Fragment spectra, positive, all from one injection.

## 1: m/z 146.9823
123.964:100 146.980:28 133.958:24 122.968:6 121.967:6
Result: Likely inorganic or metal-containing ion. Confidence 0.80. RT 10.4 min.

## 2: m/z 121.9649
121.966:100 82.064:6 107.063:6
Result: Likely inorganic or metal-containing ion. A better scan would help confirm this. Confidence 0.52. RT 10.4 min.

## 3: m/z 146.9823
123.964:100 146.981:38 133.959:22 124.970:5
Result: Likely inorganic or metal-containing ion. Confidence 0.80. RT 10.4 min.

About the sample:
Source: Homo sapiens
MS platform: maXis impact HD
Study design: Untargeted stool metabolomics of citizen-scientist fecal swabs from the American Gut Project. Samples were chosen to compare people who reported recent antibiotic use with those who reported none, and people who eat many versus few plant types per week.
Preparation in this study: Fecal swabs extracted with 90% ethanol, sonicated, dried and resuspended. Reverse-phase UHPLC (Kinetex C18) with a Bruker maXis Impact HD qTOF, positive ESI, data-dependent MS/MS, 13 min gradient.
Material: stool (fecal swab)
Method: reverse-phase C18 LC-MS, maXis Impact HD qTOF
Extract: 90% ethanol-water
Title: American Gut Phase 1 - Metabolomics
